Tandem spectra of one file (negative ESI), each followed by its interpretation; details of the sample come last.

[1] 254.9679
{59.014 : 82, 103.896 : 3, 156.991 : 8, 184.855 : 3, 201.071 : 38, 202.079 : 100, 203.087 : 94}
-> Likely salt cluster ion: C4H9O8PK-. Estimated probability 0.96. The spectrum may be mixed. Elutes at 3.6 min. Collision energy 40.

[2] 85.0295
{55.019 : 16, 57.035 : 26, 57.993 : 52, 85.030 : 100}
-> C4H5O2-; most likely C4H6O2 as [M-H]-. No structure assigned. The spectrum may be mixed. Elutes at 3.6 min. Collision energy 10.

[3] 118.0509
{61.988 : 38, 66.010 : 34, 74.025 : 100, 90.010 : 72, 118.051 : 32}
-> The ion is C4H8NO3-. Estimated probability 1.00. The spectrum may be mixed. Elutes at 3.7 min. Collision energy 25.
Peaks: 74.025 C2H4NO2- (loss of C2H4O); 118.051 C4H8NO3- precursor

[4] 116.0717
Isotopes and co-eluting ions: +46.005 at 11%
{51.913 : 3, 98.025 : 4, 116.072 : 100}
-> The ion is C5H10NO2-. This scan alone may not settle the call. Elutes at 3.7 min. Collision energy 30.

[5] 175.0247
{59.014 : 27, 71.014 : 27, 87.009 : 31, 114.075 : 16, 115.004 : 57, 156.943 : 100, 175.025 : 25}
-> The ion is C6H7O6-. Likely class: Dihydrofurans. Estimated probability 1.00. The spectrum may be mixed. Elutes at 3.7 min. Collision energy 30.
Peaks: 59.014 C2H3O2-; 71.014 C3H3O2-; 87.009 C3H3O3- (loss of C3H4O3); 115.004 C4H3O4- (loss of C2H4O2); 175.025 C6H7O6- precursor

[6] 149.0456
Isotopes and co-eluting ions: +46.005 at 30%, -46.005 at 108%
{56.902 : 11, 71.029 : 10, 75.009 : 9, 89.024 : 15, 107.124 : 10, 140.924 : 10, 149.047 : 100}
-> The ion is C5H9O5-. Elutes at 3.7 min. Collision energy 10.

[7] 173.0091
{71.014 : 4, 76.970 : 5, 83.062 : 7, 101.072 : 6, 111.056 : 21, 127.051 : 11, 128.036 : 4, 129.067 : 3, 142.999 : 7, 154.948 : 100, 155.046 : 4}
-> Tentative composition C6H5O6-. Much of the strong signal is not assigned to this ion. The spectrum may be mixed. Elutes at 3.7 min. Collision energy 40.

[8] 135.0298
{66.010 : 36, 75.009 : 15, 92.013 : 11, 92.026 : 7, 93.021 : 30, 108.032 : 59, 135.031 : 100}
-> The ion is C4H7O5-. The spectrum may be mixed. Elutes at 3.7 min. Collision energy 10.

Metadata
Mass spectrometer: Thermo Orbitrap Exploris 120
Run details: run type: pooled QC; material: Colon; chromatography: HILIC; Premier ZHILIC column (2.1 × 100 mm, 1.7 μm)
Title: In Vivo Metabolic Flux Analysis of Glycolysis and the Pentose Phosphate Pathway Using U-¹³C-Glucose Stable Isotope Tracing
